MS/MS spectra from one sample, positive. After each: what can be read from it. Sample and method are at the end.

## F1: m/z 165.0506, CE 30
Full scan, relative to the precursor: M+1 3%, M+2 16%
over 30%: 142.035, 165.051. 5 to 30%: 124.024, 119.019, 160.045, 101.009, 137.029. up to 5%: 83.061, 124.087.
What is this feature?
Reads as magnesium adduct ion (MgC6H9N2O2+). (p = 0.94). tR 15.3 min.

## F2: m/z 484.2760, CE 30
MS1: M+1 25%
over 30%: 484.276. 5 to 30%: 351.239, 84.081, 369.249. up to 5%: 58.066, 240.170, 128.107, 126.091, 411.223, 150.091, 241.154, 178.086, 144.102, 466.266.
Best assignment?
By mass alone: 128.107 C7H14NO+, 126.091 C7H12NO+, 84.081 C5H10N+. Possible markers: 84.081 (lysine or pipecolate immonium). tR 15.4 min.

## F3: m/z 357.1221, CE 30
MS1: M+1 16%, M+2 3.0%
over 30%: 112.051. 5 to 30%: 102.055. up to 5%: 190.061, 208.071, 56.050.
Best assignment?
[M]+ of C14H21N4O5S; best candidate, uncertain: C[S+](CCC(N)C(=O)O)CC1=CC(O)C(n2ccc(N)nc2=O)O1. (p = 0.70). tR 15.4 min.
Fragment ions: 102.055 = C4H8NO2+; 112.051 = C4H6N3O+; 190.061 = C9H8N3O2+; 208.071 = C9H10N3O3+
Possible structures for C14H21N4O5S [M]+ (probability): C[S+](CCC(N)C(=O)O)CC1=CC(O)C(n2ccc(N)nc2=O)O1: 0.70; other: 0.30

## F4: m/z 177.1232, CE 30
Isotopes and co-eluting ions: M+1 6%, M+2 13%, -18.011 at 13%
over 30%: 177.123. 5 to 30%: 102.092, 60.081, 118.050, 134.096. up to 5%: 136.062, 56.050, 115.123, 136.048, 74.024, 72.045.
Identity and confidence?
[M]+ of C7H17N2O3, probably C[N+](C)(C)CC(O)C(N)C(=O)O. (p = 0.71). tR 15.6 min.
Fragment ions: 56.050 = C3H6N+; 60.081 = C3H10N+ protonated trimethylamine; 102.092 = C5H12NO+ loss of C2H5NO2; 115.123 = C6H15N2+ loss of CH2O3; 118.050 = C4H8NO3+ (piece *CC(O)C(N)C(=O)O); 177.123 = C7H17N2O3+ precursor
Possible structures for C7H17N2O3 [M]+ (probability): C[N+](C)(C)CC(O)C(N)C(=O)O: 0.71; other: 0.29

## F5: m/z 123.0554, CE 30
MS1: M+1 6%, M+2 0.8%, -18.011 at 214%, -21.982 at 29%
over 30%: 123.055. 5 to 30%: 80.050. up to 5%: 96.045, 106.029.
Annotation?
[M+H]+ of C6H6N2O, probably Nicotinamide, NC(=O)c1cccnc1. (p = 0.73). tR 15.7 min.
Fragment ions: 80.050 = C5H6N+ loss of HNCO; 96.045 = C5H6NO+ loss of HCN; 106.029 = C6H4NO+ loss of NH3; 123.055 = C6H7N2O+ precursor
Possible structures for C6H6N2O [M+H]+ (probability): Nicotinamide, NC(=O)c1cccnc1: 0.73; other: 0.27

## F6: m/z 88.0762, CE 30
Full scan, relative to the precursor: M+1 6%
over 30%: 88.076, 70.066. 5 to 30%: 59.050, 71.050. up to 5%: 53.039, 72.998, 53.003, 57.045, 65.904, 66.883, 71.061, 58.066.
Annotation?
Ion C4H10NO+, likely [M+H]+ of C4H9NO; structure open. (p = 0.86). tR 15.9 min.
Fragment ions: 53.039 = C4H5+ loss of H2O + NH3; 59.050 = C3H7O+ loss of CH3N; 70.066 = C4H8N+ loss of H2O; 71.050 = C4H7O+ loss of NH3; 88.076 = C4H10NO+ precursor
Possible structures for C4H9NO [M+H]+ (probability): 3-aminobut-3-en-2-ol, C=C(N)C(C)O: 0.12; 1-aminobut-3-en-1-ol, C=CCC(N)O: 0.04; 2-methylazetidin-2-ol, CC1(O)CCN1: 0.04; other: 0.80

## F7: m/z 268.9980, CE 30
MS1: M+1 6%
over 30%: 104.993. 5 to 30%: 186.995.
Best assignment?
Reads as salt cluster ion (C6H9O6Na4+). (p = 0.97). tR 15.9 min.

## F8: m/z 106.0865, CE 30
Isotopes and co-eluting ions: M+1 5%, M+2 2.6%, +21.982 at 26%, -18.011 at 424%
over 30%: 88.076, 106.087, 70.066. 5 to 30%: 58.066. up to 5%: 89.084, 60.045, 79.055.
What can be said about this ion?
[M+H]+ of C4H11NO2; best candidate, uncertain: Diethanolamine, OCCNCCO. (p = 0.62). tR 16.0 min.
Fragment ions: 58.066 = C3H8N+ loss of CH4O2; 70.066 = C4H8N+ loss of 2 H2O; 88.076 = C4H10NO+ loss of H2O; 106.087 = C4H12NO2+ precursor
Possible structures for C4H11NO2 [M+H]+ (probability): Diethanolamine, OCCNCCO: 0.62; other: 0.38

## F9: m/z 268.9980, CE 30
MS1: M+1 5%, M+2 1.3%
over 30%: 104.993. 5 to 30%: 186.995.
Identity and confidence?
Reads as salt cluster ion (C6H9O6Na4+). (p = 0.97). tR 16.0 min.

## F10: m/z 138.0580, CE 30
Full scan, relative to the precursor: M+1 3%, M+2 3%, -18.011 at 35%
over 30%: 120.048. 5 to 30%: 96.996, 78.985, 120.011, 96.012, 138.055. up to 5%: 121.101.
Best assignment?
Formula candidates: C4H12NO2S+ (61% of fragment height). Top candidate: [M+H]+ of C4H11NO2S. If C4H12NO2S+: peaks explained: 120.048 C4H10NOS+, 96.012 CH6NO2S+, 78.985 CH3O2S+. Precursor loses H2O to 120.048. tR 16.1 min.

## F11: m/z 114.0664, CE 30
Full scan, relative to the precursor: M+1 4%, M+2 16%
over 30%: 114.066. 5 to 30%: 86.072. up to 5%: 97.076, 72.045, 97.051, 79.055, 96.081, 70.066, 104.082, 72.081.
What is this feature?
[M+H]+ of C4H7N3O; a weak lead is Creatinine, CN1CC(=O)NC1=N or something close to it. (p = 0.54). tR 16.1 min.
Fragment ions: 72.045 = C3H6NO+ loss of CH2N2; 86.072 = C3H8N3+ loss of CO; 114.066 = C4H8N3O+ precursor
Possible structures (probability): Creatinine, CN1CC(=O)NC1=N as [M+H]+: 0.38; Creatine, CN(CC(=O)O)C(=N)N as [M+H-H2O]+: 0.07; other: 0.55

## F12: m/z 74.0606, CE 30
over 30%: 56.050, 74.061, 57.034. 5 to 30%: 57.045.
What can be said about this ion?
Tentative composition C3H8NO+. (p = 0.83) The spectrum may be mixed. tR 16.1 min.
Fragment ions: 56.050 = C3H6N+ loss of H2O; 57.034 = C3H5O+ loss of NH3; 74.061 = C3H8NO+ precursor
Possible structures for C3H7NO [M+H]+ (probability): 2-aminoprop-2-en-1-ol, C=C(N)CO: 0.09; N-Methylacetamide, CNC(C)=O: 0.08; Propanamide, CCC(N)=O: 0.07; Aminoacetone, CC(=O)CN: 0.06; 3-aminoprop-2-en-1-ol, NC=CCO: 0.06; other: 0.64

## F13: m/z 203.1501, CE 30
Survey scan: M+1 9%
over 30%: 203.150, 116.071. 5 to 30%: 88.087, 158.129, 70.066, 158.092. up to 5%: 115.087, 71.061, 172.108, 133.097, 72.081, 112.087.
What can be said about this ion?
[M+H]+ of C8H18N4O2; best candidate, uncertain: Symmetric dimethylarginine, CN=C(NC)NCCCC(N)C(=O)O. (p = 0.53). tR 16.2 min.
Fragment ions: 70.066 = C4H8N+; 71.061 = C3H7N2+; 72.081 = C4H10N+; 88.087 = C3H10N3+; 115.087 = C5H11N2O+ loss of C3H8N2O; 116.071 = C5H10NO2+ loss of C3H9N3; 133.097 = C5H13N2O2+ loss of C3H6N2; 158.092 = C6H12N3O2+ loss of C2H7N; 158.129 = C7H16N3O+ loss of CH3NO; 172.108 = C7H14N3O2+ loss of CH5N; 203.150 = C8H19N4O2+ precursor
Possible structures for C8H18N4O2 [M+H]+ (probability): Symmetric dimethylarginine, CN=C(NC)NCCCC(N)C(=O)O: 0.53; N,N-dimethylarginine, [H]N=C(NCCCC(N)C(=O)O)N(C)C: 0.12; other: 0.35

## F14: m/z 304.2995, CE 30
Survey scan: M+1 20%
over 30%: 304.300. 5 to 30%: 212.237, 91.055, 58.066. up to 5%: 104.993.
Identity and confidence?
[M]+ of C21H38N; a weak lead is Benzododecinium, CCCCCCCCCCCC[N+](C)(C)Cc1ccccc1 or something close to it. (p = 0.53). tR 16.2 min.
Fragment ions: 58.066 = C3H8N+; 91.055 = C7H7+; 212.237 = C14H30N+ loss of C7H8; 304.300 = C21H38N+ precursor
Possible structures for C21H38N [M]+ (probability): Benzododecinium, CCCCCCCCCCCC[N+](C)(C)Cc1ccccc1: 0.53; other: 0.47

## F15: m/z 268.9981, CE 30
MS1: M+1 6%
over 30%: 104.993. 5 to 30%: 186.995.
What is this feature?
Reads as salt cluster ion (C6H9O6Na4+). A better scan would help confirm this. (p = 0.95). tR 16.2 min.

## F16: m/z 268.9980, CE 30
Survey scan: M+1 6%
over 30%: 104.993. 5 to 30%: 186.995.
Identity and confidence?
Reads as salt cluster ion (C6H9O6Na4+). (p = 0.97). tR 16.4 min.

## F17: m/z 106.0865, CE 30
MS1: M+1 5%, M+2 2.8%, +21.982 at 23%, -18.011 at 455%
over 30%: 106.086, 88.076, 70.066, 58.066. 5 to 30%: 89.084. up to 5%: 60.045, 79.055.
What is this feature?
[M+H]+ of C4H11NO2; best candidate, uncertain: Diethanolamine, OCCNCCO. (p = 0.62). tR 16.4 min.
Fragment ions: 58.066 = C3H8N+ loss of CH4O2; 60.045 = C2H6NO+ loss of C2H6O; 70.066 = C4H8N+ loss of 2 H2O; 88.076 = C4H10NO+ loss of H2O; 106.086 = C4H12NO2+ precursor
Possible structures for C4H11NO2 [M+H]+ (probability): Diethanolamine, OCCNCCO: 0.62; other: 0.38

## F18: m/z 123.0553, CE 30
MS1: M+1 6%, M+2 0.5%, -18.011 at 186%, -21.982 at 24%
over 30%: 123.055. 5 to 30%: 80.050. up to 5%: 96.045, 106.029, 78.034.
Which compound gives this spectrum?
[M+H]+ of C6H6N2O; best candidate, uncertain: Nicotinamide, NC(=O)c1cccnc1. (p = 0.65). tR 16.5 min.
Fragment ions: 78.034 = C5H4N+ loss of CH3NO; 80.050 = C5H6N+ loss of HNCO; 96.045 = C5H6NO+ loss of HCN; 106.029 = C6H4NO+ loss of NH3; 123.055 = C6H7N2O+ precursor
Possible structures for C6H6N2O [M+H]+ (probability): Nicotinamide, NC(=O)c1cccnc1: 0.65; other: 0.35

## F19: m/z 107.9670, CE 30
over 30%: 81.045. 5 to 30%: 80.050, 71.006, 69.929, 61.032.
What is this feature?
Unknown. tR 16.5 min.

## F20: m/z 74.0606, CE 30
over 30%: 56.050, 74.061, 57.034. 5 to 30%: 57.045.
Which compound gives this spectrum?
Tentative composition C3H8NO+. (p = 0.83) The spectrum may be mixed. tR 16.6 min.
Fragment ions: 56.050 = C3H6N+ loss of H2O; 57.034 = C3H5O+ loss of NH3; 74.061 = C3H8NO+ precursor
Possible structures for C3H7NO [M+H]+ (probability): 2-aminoprop-2-en-1-ol, C=C(N)CO: 0.09; N-Methylacetamide, CNC(C)=O: 0.08; Propanamide, CCC(N)=O: 0.07; Aminoacetone, CC(=O)CN: 0.06; 3-aminoprop-2-en-1-ol, NC=CCO: 0.06; other: 0.64

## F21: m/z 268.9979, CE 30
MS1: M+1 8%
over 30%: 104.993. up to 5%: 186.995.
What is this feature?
Reads as salt cluster ion (C6H9O6Na4+). (p = 0.97). tR 16.6 min.

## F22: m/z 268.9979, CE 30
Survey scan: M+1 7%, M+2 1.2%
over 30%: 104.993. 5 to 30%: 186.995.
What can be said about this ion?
Reads as salt cluster ion (C6H9O6Na4+). (p = 0.97). tR 16.7 min.

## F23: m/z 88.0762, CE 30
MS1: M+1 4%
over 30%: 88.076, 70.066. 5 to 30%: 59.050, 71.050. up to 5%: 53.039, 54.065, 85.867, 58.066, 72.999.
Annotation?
Ion C4H10NO+, likely [M+H]+ of C4H9NO; structure open. (p = 0.87). tR 16.7 min.
Fragment ions: 53.039 = C4H5+ loss of H2O + NH3; 59.050 = C3H7O+ loss of CH3N; 70.066 = C4H8N+ loss of H2O; 71.050 = C4H7O+ loss of NH3; 88.076 = C4H10NO+ precursor
Possible structures for C4H9NO [M+H]+ (probability): 3-aminobut-3-en-2-ol, C=C(N)C(C)O: 0.12; 1-aminobut-3-en-1-ol, C=CCC(N)O: 0.04; 2-methylazetidin-2-ol, CC1(O)CCN1: 0.04; other: 0.80

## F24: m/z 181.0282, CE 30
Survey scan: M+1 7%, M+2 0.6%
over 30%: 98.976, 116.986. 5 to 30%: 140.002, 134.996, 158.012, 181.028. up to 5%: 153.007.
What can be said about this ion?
Reads as calcium adduct ion (CaC6H9N2O2+). (p = 0.89). tR 16.7 min.

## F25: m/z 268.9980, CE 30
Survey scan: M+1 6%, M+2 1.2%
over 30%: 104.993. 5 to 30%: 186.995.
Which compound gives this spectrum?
Reads as salt cluster ion (C6H9O6Na4+). (p = 0.97). tR 16.8 min.

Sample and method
Sample origin: Mus musculus
Acquired on: Thermo Q Exactive HF-X Orbitrap
Genotype: wild type
Method: HILIC positive mode
Treatment: fed (control)
Extract: acetonitrile/methanol/water 4/4/2
Material: Liver
Data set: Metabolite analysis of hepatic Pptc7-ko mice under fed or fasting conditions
